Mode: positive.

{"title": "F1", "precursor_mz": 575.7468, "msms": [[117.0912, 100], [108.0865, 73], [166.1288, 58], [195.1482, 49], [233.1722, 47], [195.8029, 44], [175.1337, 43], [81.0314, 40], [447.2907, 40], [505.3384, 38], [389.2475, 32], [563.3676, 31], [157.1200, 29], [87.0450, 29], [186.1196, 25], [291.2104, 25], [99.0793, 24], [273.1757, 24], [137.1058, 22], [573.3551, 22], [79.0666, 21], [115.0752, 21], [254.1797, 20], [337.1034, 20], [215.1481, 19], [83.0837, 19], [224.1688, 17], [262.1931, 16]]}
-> Fragments with one fitting formula: 117.0912 C6H13O2+. Retention time: 9.2 min.

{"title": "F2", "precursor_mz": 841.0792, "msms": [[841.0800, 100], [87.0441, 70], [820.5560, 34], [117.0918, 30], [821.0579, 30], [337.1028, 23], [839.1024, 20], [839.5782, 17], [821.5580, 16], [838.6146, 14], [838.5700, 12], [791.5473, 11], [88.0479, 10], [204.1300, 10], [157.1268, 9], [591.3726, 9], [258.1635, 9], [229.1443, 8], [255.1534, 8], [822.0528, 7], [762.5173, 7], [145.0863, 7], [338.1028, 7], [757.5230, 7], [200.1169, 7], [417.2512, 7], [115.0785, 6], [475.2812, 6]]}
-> Fragments with one fitting formula: 145.0863 C7H13O3+, 87.0441 C4H7O2+. Retention time: 9.2 min.

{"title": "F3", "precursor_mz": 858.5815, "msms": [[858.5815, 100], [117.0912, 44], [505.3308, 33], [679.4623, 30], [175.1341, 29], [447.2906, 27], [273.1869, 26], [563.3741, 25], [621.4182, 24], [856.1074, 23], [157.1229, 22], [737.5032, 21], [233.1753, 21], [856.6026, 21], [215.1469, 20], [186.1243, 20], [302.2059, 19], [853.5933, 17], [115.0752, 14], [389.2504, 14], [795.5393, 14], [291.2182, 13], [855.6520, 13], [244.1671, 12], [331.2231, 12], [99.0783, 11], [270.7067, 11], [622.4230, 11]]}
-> Fragments with one fitting formula: 157.1229 C9H17O2+, 117.0912 C6H13O2+. Retention time: 9.2 min.

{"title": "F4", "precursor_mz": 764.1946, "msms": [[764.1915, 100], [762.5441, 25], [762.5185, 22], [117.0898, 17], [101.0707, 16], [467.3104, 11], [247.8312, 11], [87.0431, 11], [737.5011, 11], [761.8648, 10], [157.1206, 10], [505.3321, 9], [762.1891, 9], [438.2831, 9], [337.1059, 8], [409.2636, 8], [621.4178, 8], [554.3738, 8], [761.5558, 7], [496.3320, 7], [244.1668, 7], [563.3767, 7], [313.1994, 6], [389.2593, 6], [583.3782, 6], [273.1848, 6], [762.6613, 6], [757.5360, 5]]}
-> Fragments with one fitting formula: 101.0707 C4H9N2O+, 87.0431 C4H7O2+. Retention time: 9.2 min.

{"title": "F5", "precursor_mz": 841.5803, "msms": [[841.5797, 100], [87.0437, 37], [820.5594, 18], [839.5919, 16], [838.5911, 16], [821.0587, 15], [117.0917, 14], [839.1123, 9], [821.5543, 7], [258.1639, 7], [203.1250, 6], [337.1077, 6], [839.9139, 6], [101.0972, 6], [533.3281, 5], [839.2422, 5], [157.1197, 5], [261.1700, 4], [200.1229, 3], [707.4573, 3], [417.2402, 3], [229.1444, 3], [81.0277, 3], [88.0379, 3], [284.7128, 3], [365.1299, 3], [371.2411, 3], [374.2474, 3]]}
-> Fragments with one fitting formula: 117.0917 C6H13O2+, 87.0437 C4H7O2+. Retention time: 9.2 min.

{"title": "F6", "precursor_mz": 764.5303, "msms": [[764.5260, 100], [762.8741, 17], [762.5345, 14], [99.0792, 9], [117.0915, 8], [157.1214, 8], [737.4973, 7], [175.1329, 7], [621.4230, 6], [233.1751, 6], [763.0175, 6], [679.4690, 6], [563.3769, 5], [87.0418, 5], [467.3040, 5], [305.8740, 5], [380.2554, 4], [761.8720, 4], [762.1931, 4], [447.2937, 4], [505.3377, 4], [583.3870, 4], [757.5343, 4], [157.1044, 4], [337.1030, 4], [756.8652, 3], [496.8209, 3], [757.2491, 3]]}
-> Fragments with one fitting formula: 117.0915 C6H13O2+. Retention time: 9.2 min.

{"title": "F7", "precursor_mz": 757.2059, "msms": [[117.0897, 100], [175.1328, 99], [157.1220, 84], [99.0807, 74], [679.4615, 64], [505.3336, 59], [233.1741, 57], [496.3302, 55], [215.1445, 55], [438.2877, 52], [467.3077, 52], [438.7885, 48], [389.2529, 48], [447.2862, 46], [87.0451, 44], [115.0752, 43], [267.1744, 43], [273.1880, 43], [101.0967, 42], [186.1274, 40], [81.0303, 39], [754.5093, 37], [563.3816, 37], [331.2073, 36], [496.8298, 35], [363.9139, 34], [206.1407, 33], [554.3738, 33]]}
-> Fragments with one fitting formula: 101.0967 C6H13O+, 99.0807 C6H11O+. Retention time: 9.2 min.

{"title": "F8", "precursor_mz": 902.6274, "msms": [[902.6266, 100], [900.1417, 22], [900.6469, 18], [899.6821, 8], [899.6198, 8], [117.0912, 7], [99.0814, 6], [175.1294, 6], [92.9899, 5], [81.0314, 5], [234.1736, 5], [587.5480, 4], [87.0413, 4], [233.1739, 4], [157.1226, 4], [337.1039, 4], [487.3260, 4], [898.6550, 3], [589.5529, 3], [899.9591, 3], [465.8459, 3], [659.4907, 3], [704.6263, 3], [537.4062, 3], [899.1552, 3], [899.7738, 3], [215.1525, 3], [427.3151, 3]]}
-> Fragments with one fitting formula: 157.1226 C9H17O2+, 117.0912 C6H13O2+. Retention time: 9.2 min.

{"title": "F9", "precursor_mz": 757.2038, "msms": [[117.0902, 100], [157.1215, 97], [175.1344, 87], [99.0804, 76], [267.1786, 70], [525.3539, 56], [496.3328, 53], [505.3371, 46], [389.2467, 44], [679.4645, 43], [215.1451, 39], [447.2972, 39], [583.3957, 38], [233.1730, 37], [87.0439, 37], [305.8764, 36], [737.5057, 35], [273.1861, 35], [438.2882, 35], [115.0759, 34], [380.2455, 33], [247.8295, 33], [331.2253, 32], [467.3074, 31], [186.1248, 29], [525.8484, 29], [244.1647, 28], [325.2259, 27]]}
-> Fragments with one fitting formula: 115.0759 C6H11O2+, 99.0804 C6H11O+, 87.0439 C4H7O2+. Retention time: 9.2 min.

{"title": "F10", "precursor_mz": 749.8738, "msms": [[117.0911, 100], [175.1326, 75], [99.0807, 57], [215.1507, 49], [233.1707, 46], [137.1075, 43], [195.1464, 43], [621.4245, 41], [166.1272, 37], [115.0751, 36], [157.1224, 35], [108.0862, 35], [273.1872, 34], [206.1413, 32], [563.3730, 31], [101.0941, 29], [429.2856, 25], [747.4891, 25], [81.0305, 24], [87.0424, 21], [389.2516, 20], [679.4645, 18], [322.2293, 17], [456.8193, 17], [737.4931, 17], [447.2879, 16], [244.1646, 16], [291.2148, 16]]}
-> Fragments with one fitting formula: 157.1224 C9H17O2+, 137.1075 C8H13N2+, 117.0911 C6H13O2+, 99.0807 C6H11O+. Retention time: 9.3 min.

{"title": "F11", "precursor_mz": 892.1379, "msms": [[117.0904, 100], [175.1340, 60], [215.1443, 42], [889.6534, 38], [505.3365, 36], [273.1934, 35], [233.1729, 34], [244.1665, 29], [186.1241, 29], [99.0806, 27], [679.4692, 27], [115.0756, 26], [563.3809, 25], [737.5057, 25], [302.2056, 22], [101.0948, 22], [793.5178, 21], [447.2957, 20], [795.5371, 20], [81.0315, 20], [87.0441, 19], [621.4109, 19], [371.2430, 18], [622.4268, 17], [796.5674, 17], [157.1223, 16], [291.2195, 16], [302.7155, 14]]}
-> Fragments with one fitting formula: 157.1223 C9H17O2+, 115.0756 C6H11O2+, 99.0806 C6H11O+, 87.0441 C4H7O2+. Retention time: 9.3 min.

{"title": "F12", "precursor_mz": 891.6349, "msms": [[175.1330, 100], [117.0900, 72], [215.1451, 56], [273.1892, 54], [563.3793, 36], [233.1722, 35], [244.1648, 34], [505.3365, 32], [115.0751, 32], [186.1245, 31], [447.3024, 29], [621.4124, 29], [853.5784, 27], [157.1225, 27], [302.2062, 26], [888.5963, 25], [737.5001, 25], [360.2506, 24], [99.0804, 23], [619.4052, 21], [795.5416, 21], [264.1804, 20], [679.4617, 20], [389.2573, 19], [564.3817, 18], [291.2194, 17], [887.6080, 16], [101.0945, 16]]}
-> Fragments with one fitting formula: 157.1225 C9H17O2+, 99.0804 C6H11O+. Retention time: 9.3 min.

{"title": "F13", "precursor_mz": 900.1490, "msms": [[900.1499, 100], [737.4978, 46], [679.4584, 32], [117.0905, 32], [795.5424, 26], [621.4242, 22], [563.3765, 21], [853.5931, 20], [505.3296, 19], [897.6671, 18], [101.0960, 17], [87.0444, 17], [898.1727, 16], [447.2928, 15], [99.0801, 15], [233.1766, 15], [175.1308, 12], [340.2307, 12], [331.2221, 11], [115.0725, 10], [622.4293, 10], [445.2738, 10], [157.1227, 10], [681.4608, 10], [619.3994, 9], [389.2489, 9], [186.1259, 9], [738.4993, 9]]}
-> Fragments with one fitting formula: 157.1227 C9H17O2+, 87.0444 C4H7O2+. Retention time: 9.3 min.

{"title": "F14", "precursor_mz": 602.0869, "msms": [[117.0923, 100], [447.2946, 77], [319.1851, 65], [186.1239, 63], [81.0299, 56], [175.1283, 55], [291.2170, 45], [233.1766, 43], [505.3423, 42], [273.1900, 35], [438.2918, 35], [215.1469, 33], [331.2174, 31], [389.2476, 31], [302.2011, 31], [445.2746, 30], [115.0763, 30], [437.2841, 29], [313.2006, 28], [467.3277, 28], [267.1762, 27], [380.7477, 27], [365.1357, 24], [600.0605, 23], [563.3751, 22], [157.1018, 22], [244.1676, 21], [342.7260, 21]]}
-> Fragments with one fitting formula: 157.1018 C12H13+. Retention time: 9.3 min.

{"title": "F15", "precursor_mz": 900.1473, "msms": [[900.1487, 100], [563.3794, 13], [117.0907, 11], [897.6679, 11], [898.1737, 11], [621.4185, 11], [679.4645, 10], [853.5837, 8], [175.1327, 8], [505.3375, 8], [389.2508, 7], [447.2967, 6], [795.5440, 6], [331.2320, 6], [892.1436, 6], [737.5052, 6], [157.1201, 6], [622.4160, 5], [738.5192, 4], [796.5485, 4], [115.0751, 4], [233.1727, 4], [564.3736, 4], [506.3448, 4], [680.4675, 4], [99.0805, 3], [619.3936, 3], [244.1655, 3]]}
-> Fragments with one fitting formula: 99.0805 C6H11O+. Retention time: 9.3 min.

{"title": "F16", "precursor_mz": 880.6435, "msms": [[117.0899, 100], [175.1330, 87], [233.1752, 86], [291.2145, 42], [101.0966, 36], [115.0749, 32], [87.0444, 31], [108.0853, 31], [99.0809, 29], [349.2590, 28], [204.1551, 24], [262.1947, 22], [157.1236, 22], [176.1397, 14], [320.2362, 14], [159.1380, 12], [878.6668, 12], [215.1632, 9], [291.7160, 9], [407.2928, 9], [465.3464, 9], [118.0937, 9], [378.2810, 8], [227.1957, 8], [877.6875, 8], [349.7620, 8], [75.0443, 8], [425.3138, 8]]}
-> Fragments with one fitting formula: 159.1380 C9H19O2+, 101.0966 C6H13O+, 99.0809 C6H11O+, 87.0444 C4H7O2+, 75.0443 C3H7O2+. Retention time: 9.3 min.

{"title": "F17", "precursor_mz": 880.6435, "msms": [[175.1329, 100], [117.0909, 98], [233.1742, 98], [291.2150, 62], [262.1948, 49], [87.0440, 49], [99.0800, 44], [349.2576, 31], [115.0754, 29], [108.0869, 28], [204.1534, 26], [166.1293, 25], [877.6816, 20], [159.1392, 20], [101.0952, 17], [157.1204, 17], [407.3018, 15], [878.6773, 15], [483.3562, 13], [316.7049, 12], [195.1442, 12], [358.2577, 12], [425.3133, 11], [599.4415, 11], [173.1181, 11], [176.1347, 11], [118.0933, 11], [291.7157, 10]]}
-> Fragments with one fitting formula: 117.0909 C6H13O2+, 115.0754 C6H11O2+, 87.0440 C4H7O2+. Retention time: 9.3 min.

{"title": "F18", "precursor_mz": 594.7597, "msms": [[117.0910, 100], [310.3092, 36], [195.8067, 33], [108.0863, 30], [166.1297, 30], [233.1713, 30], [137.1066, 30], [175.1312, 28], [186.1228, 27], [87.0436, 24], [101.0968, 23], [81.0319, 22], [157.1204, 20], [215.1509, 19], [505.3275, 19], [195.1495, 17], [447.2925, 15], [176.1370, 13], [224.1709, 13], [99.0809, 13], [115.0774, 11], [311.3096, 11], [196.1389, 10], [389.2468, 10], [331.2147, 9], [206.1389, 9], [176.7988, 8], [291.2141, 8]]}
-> Fragments with one fitting formula: 137.1066 C8H13N2+, 117.0910 C6H13O2+, 101.0968 C6H13O+, 99.0809 C6H11O+, 87.0436 C4H7O2+. Retention time: 9.4 min.

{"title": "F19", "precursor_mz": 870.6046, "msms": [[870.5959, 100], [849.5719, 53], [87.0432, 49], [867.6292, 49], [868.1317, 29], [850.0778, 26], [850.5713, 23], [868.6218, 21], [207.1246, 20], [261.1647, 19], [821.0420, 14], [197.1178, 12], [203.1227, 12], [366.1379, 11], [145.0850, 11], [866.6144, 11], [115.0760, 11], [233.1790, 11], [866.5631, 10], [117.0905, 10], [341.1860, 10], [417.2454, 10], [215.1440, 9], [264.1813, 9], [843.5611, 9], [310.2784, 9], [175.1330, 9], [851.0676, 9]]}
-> Fragments with one fitting formula: 115.0760 C6H11O2+, 87.0432 C4H7O2+. Retention time: 9.4 min.

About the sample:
Species: Homo sapiens
Mass spectrometer: maXis
Material: feces
Title: Danone fermentation study
Repository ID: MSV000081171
